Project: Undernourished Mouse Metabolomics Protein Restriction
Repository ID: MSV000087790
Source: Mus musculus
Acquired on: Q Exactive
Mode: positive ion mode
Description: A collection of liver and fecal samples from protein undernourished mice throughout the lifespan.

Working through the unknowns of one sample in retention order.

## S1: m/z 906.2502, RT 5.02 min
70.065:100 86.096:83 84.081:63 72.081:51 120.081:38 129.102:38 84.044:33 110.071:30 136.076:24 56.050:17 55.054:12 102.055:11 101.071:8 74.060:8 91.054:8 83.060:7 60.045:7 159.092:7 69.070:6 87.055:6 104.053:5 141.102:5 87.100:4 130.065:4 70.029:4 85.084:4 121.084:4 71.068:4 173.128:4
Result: Small ions: 129.102 C6H13N2O+, 120.081 C8H10N+, 110.071 C5H8N3+, 86.096 C5H12N+, 84.081 C5H10N+, 84.044 C4H6NO+, 72.081 C4H10N+, 70.065 C4H8N+. Often a marker: 120.081 (phenylalanine immonium), 110.071 (histidine immonium), 86.096 (leucine or isoleucine immonium); isomers are possible.

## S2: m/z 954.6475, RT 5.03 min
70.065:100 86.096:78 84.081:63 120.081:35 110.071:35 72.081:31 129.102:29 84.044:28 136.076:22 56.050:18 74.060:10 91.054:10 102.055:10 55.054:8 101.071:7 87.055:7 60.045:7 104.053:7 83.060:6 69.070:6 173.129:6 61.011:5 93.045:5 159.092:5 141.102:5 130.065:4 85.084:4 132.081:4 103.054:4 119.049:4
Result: Small ions: 129.102 C6H13N2O+, 120.081 C8H10N+, 110.071 C5H8N3+, 86.096 C5H12N+, 84.081 C5H10N+, 84.044 C4H6NO+, 72.081 C4H10N+, 70.065 C4H8N+. Often a marker: 120.081 (phenylalanine immonium), 110.071 (histidine immonium), 86.096 (leucine or isoleucine immonium); isomers are possible.

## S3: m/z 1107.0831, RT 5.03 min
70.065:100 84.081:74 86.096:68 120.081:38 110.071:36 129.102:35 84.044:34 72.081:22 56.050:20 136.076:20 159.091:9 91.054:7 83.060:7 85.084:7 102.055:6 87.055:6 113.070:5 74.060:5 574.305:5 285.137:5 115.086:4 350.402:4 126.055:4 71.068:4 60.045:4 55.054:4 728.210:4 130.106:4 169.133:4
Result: Small ions: 129.102 C6H13N2O+, 120.081 C8H10N+, 110.071 C5H8N3+, 86.096 C5H12N+, 84.081 C5H10N+, 84.044 C4H6NO+, 72.081 C4H10N+, 70.065 C4H8N+. Often a marker: 120.081 (phenylalanine immonium), 110.071 (histidine immonium), 86.096 (leucine or isoleucine immonium); isomers are possible.

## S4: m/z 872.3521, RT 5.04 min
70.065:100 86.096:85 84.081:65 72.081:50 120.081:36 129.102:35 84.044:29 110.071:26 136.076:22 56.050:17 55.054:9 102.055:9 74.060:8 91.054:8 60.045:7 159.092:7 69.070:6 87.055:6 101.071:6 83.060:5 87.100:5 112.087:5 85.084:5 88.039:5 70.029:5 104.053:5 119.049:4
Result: Small ions: 129.102 C6H13N2O+, 120.081 C8H10N+, 110.071 C5H8N3+, 86.096 C5H12N+, 84.081 C5H10N+, 84.044 C4H6NO+, 72.081 C4H10N+, 70.065 C4H8N+. Often a marker: 120.081 (phenylalanine immonium), 110.071 (histidine immonium), 86.096 (leucine or isoleucine immonium); isomers are possible.

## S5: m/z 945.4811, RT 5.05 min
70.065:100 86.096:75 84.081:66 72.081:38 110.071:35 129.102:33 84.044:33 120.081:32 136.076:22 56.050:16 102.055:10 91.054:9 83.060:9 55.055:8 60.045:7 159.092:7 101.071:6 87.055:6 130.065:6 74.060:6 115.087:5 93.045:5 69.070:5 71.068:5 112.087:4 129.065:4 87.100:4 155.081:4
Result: Small ions: 129.102 C6H13N2O+, 120.081 C8H10N+, 110.071 C5H8N3+, 86.096 C5H12N+, 84.081 C5H10N+, 84.044 C4H6NO+, 72.081 C4H10N+, 70.065 C4H8N+. Often a marker: 120.081 (phenylalanine immonium), 110.071 (histidine immonium), 86.096 (leucine or isoleucine immonium); isomers are possible.

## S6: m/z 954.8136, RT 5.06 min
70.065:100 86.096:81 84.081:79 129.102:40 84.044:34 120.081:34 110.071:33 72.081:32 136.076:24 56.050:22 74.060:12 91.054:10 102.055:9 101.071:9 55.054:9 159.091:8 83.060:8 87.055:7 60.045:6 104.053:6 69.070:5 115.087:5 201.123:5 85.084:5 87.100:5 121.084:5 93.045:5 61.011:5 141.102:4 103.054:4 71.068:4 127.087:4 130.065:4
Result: Small ions: 129.102 C6H13N2O+, 120.081 C8H10N+, 110.071 C5H8N3+, 86.096 C5H12N+, 84.081 C5H10N+, 84.044 C4H6NO+, 72.081 C4H10N+, 70.065 C4H8N+. Often a marker: 120.081 (phenylalanine immonium), 110.071 (histidine immonium), 86.096 (leucine or isoleucine immonium); isomers are possible.

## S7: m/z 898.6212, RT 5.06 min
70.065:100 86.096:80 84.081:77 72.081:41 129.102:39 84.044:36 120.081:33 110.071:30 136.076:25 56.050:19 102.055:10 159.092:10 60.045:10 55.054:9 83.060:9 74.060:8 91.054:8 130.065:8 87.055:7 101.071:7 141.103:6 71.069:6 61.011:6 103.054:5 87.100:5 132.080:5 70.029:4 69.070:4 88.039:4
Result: Small ions: 129.102 C6H13N2O+, 120.081 C8H10N+, 110.071 C5H8N3+, 86.096 C5H12N+, 84.081 C5H10N+, 84.044 C4H6NO+, 72.081 C4H10N+, 70.065 C4H8N+. Often a marker: 120.081 (phenylalanine immonium), 110.071 (histidine immonium), 86.096 (leucine or isoleucine immonium); isomers are possible.

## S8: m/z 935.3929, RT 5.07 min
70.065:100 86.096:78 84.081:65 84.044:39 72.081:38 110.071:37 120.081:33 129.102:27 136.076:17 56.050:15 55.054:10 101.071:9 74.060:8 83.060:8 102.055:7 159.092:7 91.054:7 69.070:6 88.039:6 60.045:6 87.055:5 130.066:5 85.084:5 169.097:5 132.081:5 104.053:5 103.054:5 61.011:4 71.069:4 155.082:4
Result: Small ions: 129.102 C6H13N2O+, 120.081 C8H10N+, 110.071 C5H8N3+, 86.096 C5H12N+, 84.081 C5H10N+, 84.044 C4H6NO+, 72.081 C4H10N+, 70.065 C4H8N+. Often a marker: 120.081 (phenylalanine immonium), 110.071 (histidine immonium), 86.096 (leucine or isoleucine immonium); isomers are possible.

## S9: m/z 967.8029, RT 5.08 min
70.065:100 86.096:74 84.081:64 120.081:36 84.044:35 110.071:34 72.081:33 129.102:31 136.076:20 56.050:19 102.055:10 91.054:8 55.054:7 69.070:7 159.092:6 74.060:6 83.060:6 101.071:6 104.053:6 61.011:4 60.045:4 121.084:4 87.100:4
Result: Small ions: 129.102 C6H13N2O+, 120.081 C8H10N+, 110.071 C5H8N3+, 86.096 C5H12N+, 84.081 C5H10N+, 84.044 C4H6NO+, 72.081 C4H10N+, 70.065 C4H8N+. Often a marker: 120.081 (phenylalanine immonium), 110.071 (histidine immonium), 86.096 (leucine or isoleucine immonium); isomers are possible.

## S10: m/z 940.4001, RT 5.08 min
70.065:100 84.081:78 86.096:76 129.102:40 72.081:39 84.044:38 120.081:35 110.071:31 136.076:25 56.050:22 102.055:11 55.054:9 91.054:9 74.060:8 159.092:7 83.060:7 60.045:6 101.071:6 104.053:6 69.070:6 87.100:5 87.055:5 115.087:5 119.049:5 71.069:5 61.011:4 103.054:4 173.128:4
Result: Small ions: 129.102 C6H13N2O+, 120.081 C8H10N+, 110.071 C5H8N3+, 86.096 C5H12N+, 84.081 C5H10N+, 84.044 C4H6NO+, 72.081 C4H10N+, 70.065 C4H8N+. Often a marker: 120.081 (phenylalanine immonium), 110.071 (histidine immonium), 86.096 (leucine or isoleucine immonium); isomers are possible.

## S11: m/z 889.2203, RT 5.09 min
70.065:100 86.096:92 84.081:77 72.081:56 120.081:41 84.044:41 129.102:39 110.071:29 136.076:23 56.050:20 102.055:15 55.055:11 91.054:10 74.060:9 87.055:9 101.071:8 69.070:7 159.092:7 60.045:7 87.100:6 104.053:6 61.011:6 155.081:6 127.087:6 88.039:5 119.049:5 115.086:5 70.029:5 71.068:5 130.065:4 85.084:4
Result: Small ions: 129.102 C6H13N2O+, 120.081 C8H10N+, 110.071 C5H8N3+, 86.096 C5H12N+, 84.081 C5H10N+, 84.044 C4H6NO+, 72.081 C4H10N+, 70.065 C4H8N+. Often a marker: 120.081 (phenylalanine immonium), 110.071 (histidine immonium), 86.096 (leucine or isoleucine immonium); isomers are possible.

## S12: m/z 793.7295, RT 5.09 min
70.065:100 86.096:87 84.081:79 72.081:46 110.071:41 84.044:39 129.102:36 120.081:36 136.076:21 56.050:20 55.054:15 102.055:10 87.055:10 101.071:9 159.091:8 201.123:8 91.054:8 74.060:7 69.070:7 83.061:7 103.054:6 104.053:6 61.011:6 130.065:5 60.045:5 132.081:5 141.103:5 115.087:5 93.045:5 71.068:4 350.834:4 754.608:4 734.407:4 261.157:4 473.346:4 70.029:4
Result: Small ions: 129.102 C6H13N2O+, 120.081 C8H10N+, 110.071 C5H8N3+, 86.096 C5H12N+, 84.081 C5H10N+, 84.044 C4H6NO+, 72.081 C4H10N+, 70.065 C4H8N+. Often a marker: 120.081 (phenylalanine immonium), 110.071 (histidine immonium), 86.096 (leucine or isoleucine immonium); isomers are possible.

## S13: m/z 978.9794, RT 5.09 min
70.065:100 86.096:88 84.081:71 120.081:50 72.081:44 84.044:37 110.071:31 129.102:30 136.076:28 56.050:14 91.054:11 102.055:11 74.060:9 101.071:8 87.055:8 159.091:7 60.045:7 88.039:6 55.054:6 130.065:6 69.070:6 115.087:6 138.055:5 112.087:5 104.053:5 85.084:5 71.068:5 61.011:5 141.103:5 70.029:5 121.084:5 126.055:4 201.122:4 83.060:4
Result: Small ions: 129.102 C6H13N2O+, 120.081 C8H10N+, 110.071 C5H8N3+, 86.096 C5H12N+, 84.081 C5H10N+, 84.044 C4H6NO+, 72.081 C4H10N+, 70.065 C4H8N+. Often a marker: 120.081 (phenylalanine immonium), 110.071 (histidine immonium), 86.096 (leucine or isoleucine immonium); isomers are possible.

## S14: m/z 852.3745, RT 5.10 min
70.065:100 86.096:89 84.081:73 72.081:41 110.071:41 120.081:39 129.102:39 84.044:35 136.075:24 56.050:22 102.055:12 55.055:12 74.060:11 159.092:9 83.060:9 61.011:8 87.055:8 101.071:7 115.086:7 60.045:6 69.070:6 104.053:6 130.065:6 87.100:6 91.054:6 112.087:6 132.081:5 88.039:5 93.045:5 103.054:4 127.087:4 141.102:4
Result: Small ions: 129.102 C6H13N2O+, 120.081 C8H10N+, 110.071 C5H8N3+, 86.096 C5H12N+, 84.081 C5H10N+, 84.044 C4H6NO+, 72.081 C4H10N+, 70.065 C4H8N+. Often a marker: 120.081 (phenylalanine immonium), 110.071 (histidine immonium), 86.096 (leucine or isoleucine immonium); isomers are possible.

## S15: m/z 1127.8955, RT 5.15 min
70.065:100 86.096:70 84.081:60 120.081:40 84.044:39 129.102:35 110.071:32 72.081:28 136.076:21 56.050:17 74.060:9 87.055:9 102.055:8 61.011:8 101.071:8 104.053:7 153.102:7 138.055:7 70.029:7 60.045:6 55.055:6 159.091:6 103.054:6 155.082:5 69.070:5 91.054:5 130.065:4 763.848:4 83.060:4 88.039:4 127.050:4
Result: Small ions: 129.102 C6H13N2O+, 120.081 C8H10N+, 110.071 C5H8N3+, 86.096 C5H12N+, 84.081 C5H10N+, 84.044 C4H6NO+, 72.081 C4H10N+, 70.065 C4H8N+. Often a marker: 120.081 (phenylalanine immonium), 110.071 (histidine immonium), 86.096 (leucine or isoleucine immonium); isomers are possible.

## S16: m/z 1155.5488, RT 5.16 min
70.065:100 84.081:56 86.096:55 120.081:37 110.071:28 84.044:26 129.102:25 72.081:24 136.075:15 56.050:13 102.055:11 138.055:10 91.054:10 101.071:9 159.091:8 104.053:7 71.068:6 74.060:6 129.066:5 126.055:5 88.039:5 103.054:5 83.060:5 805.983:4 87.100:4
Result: Small ions: 129.102 C6H13N2O+, 120.081 C8H10N+, 110.071 C5H8N3+, 86.096 C5H12N+, 84.081 C5H10N+, 84.044 C4H6NO+, 72.081 C4H10N+, 70.065 C4H8N+. Often a marker: 120.081 (phenylalanine immonium), 110.071 (histidine immonium), 86.096 (leucine or isoleucine immonium); isomers are possible.
